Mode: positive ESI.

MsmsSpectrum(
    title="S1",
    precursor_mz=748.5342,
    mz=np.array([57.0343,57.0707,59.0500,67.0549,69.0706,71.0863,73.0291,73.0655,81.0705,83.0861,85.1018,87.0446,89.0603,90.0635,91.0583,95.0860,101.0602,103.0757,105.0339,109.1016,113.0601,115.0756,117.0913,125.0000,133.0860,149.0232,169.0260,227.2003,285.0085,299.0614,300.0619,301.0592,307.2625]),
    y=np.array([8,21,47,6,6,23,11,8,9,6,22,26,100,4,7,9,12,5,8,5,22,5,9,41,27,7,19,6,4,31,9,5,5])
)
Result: By mass alone: 89.0603 C4H9O2+, 87.0446 C4H7O2+, 85.1018 C6H13+, 83.0861 C6H11+, 81.0705 C6H9+, 73.0291 C3H5O2+, 71.0863 C5H11+, 69.0706 C5H9+, 67.0549 C5H7+, 59.0500 C3H7O+, 57.0707 C4H9+, 57.0343 C3H5O+. Retention time: 2084 s.

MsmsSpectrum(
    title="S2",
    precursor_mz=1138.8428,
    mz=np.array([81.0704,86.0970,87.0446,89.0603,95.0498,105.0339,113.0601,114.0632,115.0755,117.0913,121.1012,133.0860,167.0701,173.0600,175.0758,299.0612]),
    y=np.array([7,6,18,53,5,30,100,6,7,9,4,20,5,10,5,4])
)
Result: By mass alone: 89.0603 C4H9O2+, 87.0446 C4H7O2+, 86.0970 C5H12N+. Retention time: 2083 s.

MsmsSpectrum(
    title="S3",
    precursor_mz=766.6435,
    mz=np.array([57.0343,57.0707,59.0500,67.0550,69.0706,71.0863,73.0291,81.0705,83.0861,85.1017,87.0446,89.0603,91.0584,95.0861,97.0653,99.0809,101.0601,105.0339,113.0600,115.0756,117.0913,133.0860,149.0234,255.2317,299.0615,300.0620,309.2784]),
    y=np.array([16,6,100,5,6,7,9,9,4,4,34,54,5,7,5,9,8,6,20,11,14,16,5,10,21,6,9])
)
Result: By mass alone: 89.0603 C4H9O2+, 87.0446 C4H7O2+, 81.0705 C6H9+, 73.0291 C3H5O2+, 71.0863 C5H11+, 69.0706 C5H9+, 59.0500 C3H7O+, 57.0707 C4H9+, 57.0343 C3H5O+. Retention time: 2083 s.

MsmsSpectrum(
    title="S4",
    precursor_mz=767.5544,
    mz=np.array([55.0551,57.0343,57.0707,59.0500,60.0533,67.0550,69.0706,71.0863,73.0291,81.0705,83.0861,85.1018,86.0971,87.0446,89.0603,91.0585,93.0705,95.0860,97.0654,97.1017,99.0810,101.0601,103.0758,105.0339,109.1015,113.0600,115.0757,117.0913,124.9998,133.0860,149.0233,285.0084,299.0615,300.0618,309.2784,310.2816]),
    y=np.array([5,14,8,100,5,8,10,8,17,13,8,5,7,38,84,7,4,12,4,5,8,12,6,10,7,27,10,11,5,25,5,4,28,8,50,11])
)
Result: By mass alone: 89.0603 C4H9O2+, 87.0446 C4H7O2+, 86.0971 C5H12N+, 85.1018 C6H13+, 83.0861 C6H11+, 81.0705 C6H9+, 73.0291 C3H5O2+, 71.0863 C5H11+, 69.0706 C5H9+, 67.0550 C5H7+, 59.0500 C3H7O+, 57.0707 C4H9+, 57.0343 C3H5O+. Retention time: 2089 s.

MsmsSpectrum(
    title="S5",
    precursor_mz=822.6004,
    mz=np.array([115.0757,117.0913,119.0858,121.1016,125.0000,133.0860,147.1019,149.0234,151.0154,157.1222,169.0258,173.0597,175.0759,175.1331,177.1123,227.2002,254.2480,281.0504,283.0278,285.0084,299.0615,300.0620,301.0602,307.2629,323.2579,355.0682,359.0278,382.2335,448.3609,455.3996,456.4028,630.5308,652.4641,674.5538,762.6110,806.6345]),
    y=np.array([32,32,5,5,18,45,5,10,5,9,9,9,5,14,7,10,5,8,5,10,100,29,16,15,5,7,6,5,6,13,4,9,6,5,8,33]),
    ann=["C6H11O2+","C6H13O2+","C9H11+","C9H13+","C2H6O4P+","","C7H15O3+","","C4H8O4P+","C9H17O2+","C4H10O5P+","","C11H11O2+","C9H19O3+","","C14H27O2+","C16H32NO+","","","","","","","C20H35O2+","C20H35O3+","","","","","","","","","","",""]
)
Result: A weak lead: PA 44:6, C47H81O8P, [M+NH4]+. Retention time: 2081 s.

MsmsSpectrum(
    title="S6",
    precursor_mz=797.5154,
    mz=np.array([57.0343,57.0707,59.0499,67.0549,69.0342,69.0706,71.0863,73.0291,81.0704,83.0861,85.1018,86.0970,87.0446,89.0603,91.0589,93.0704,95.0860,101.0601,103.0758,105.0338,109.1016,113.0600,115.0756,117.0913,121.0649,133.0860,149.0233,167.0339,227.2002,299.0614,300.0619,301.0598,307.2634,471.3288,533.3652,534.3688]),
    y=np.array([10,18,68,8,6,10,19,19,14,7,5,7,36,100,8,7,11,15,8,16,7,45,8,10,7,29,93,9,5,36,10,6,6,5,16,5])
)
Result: By mass alone: 89.0603 C4H9O2+, 87.0446 C4H7O2+, 86.0970 C5H12N+, 85.1018 C6H13+, 83.0861 C6H11+, 73.0291 C3H5O2+, 71.0863 C5H11+, 69.0706 C5H9+, 67.0549 C5H7+, 59.0499 C3H7O+, 57.0707 C4H9+, 57.0343 C3H5O+. Retention time: 2079 s.

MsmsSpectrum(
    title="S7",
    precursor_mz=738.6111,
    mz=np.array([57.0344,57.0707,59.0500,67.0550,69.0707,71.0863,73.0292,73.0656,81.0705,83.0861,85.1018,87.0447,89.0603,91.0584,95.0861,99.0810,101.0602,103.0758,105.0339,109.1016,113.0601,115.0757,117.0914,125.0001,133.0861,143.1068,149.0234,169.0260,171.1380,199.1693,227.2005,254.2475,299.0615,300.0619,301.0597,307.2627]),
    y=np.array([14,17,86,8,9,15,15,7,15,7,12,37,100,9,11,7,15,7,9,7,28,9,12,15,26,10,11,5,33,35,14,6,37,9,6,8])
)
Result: By mass alone: 89.0603 C4H9O2+, 87.0447 C4H7O2+, 85.1018 C6H13+, 83.0861 C6H11+, 81.0705 C6H9+, 73.0292 C3H5O2+, 71.0863 C5H11+, 69.0707 C5H9+, 67.0550 C5H7+, 59.0500 C3H7O+, 57.0707 C4H9+, 57.0344 C3H5O+. Retention time: 2090 s.

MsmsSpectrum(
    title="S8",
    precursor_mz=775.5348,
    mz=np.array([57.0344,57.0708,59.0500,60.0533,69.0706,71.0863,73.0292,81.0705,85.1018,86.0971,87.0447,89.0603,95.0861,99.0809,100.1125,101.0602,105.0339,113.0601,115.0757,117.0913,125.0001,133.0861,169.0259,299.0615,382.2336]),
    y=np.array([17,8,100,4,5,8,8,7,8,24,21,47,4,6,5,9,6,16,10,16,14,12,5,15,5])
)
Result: By mass alone: 100.1125 C6H14N+, 89.0603 C4H9O2+, 87.0447 C4H7O2+, 86.0971 C5H12N+, 85.1018 C6H13+, 81.0705 C6H9+, 73.0292 C3H5O2+, 71.0863 C5H11+, 69.0706 C5H9+, 59.0500 C3H7O+, 57.0708 C4H9+, 57.0344 C3H5O+. Retention time: 2083 s.

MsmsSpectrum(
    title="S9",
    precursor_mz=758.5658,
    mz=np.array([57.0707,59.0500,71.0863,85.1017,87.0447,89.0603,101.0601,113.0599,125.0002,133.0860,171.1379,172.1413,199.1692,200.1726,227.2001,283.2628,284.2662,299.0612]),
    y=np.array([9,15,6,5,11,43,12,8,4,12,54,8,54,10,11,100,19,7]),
    ann=["C4H9+","C3H7O+","C5H11+","C6H13+","C4H7O2+","C4H9O2+","C5H9O2+","C6H9O2+","","","C10H19O2+","","C12H23O2+","","C14H27O2+","C18H35O2+","",""]
)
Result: [M+NH4]+ of C38H76O13; a weak lead is CCCCCCCCCCCCCCCC(=O)OCCOCCOCCOCCOCCOCCOCCOCCOCCOCCOCCO or something close to it. Retention time: 2084 s.
Possible structures for C38H76O13 [M+NH4]+ (probability): CCCCCCCCCCCCCCCC(=O)OCCOCCOCCOCCOCCOCCOCCOCCOCCOCCOCCO: 15% | not listed: 85%

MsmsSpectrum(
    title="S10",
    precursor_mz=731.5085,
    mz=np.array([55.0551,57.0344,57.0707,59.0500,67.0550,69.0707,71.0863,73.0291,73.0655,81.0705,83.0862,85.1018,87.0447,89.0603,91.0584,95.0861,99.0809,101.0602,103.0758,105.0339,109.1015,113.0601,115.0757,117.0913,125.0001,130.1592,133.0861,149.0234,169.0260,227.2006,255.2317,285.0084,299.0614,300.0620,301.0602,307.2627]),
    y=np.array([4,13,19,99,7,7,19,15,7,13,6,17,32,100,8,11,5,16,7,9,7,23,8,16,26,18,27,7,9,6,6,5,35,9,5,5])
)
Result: By mass alone: 130.1592 C8H20N+, 89.0603 C4H9O2+, 87.0447 C4H7O2+, 85.1018 C6H13+, 83.0862 C6H11+, 81.0705 C6H9+, 73.0291 C3H5O2+, 71.0863 C5H11+, 69.0707 C5H9+, 67.0550 C5H7+, 59.0500 C3H7O+, 57.0707 C4H9+, 57.0344 C3H5O+. Retention time: 2091 s.

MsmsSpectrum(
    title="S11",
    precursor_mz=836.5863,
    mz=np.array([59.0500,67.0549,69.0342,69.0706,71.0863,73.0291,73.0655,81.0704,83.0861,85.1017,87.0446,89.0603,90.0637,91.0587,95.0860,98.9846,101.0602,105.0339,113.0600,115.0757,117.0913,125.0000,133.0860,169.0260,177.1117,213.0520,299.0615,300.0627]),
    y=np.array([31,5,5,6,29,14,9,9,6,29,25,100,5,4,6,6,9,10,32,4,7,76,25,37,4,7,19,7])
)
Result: By mass alone: 89.0603 C4H9O2+, 87.0446 C4H7O2+, 85.1017 C6H13+, 83.0861 C6H11+, 73.0291 C3H5O2+, 71.0863 C5H11+, 69.0706 C5H9+, 59.0500 C3H7O+. Retention time: 2081 s.

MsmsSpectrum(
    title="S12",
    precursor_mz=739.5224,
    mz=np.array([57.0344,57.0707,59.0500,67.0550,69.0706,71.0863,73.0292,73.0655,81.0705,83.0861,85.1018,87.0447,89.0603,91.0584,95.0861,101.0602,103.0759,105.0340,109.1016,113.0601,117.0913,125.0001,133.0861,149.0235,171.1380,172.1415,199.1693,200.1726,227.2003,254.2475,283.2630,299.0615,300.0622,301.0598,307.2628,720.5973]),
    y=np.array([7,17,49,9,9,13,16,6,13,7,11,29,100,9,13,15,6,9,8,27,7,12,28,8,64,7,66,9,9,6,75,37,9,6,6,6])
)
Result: By mass alone: 89.0603 C4H9O2+, 87.0447 C4H7O2+, 85.1018 C6H13+, 83.0861 C6H11+, 81.0705 C6H9+, 73.0292 C3H5O2+, 71.0863 C5H11+, 69.0706 C5H9+, 67.0550 C5H7+, 59.0500 C3H7O+, 57.0707 C4H9+, 57.0344 C3H5O+. Retention time: 2086 s.

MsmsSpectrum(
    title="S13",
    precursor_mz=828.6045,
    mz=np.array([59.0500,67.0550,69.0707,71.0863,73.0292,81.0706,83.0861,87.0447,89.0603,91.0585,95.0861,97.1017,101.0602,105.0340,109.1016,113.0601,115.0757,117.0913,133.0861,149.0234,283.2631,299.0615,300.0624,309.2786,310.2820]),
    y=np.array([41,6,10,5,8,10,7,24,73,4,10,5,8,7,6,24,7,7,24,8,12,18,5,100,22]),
    ann=["C3H7O+","C5H7+","C5H9+","C5H11+","C3H5O2+","C6H9+","C6H11+","C4H7O2+","C4H9O2+","","C7H11+","C7H13+","C5H9O2+","C7H5O+","C8H13+","C6H9O2+","C6H11O2+","C6H13O2+","","","C18H35O2+","","","C20H37O2+",""]
)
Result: Ion C42H86NO14+, likely [M+NH4]+ of C42H82O14; structure open. Retention time: 2088 s.
Possible structures for C42H82O14 [M+NH4]+ (probability): CCCCCCCCC=CCCCCCCCC(=O)OCCOCCOCCOCCOCCOCCOCCOCCOCCOCCOCCOCCO: 30% | CCCCCCCCC=CCCCCCCCC(=O)C(O)COCCOCCOCCOCCOCCOCCOCCOCCOCCOCCOCCO: 10% | not listed: 60%

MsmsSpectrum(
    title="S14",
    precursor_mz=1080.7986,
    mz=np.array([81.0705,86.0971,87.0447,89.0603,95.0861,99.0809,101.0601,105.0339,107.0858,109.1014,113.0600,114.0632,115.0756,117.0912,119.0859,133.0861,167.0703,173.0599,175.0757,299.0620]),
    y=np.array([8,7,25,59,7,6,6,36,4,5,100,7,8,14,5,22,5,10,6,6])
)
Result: By mass alone: 89.0603 C4H9O2+, 87.0447 C4H7O2+, 86.0971 C5H12N+, 81.0705 C6H9+. Retention time: 2082 s.

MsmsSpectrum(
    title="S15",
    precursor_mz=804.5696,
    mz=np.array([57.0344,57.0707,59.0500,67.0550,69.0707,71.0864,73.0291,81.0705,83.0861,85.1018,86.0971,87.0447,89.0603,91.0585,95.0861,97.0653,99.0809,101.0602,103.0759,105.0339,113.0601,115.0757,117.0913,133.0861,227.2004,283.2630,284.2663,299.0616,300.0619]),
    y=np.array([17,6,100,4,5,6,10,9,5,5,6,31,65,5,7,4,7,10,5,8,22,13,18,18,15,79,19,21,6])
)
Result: By mass alone: 89.0603 C4H9O2+, 87.0447 C4H7O2+, 86.0971 C5H12N+, 81.0705 C6H9+, 73.0291 C3H5O2+, 71.0864 C5H11+, 69.0707 C5H9+, 59.0500 C3H7O+, 57.0707 C4H9+, 57.0344 C3H5O+. Retention time: 2085 s.

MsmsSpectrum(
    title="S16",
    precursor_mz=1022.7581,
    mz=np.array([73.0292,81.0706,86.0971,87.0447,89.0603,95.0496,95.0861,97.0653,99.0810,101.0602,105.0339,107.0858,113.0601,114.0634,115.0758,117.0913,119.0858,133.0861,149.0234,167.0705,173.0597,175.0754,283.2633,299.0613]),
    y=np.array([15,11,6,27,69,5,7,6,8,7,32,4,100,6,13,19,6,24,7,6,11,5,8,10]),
    ann=["C3H5O2+","C6H9+","","C4H7O2+","C4H9O2+","C6H7O+","C7H11+","C6H9O+","C6H11O+","C5H9O2+","C7H5O+","C8H11+","C6H9O2+","","C6H11O2+","C6H13O2+","C9H11+","","","C9H11O3+","","C11H11O2+","C18H35O2+",""]
)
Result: Tentative composition C51H108NO18+. The call may need more than this one scan. Retention time: 2088 s.

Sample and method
Species: Theonella swinhoei
Acquired on: Q Exactive
Study design: Extracts of whole Theonella swinhoei (yellow chemotype) sponge were compared with two Entotheonella-enriched cell fractions obtained by differential centrifugation. The aim is to link the sponge's polyketides and modified peptides to the Entotheonella symbiont.
Sample metadata: strain: yellow chemotype
Dataset: Theonella swinhoei (yellow chemotype) and Entotheonella enriched cell fractions
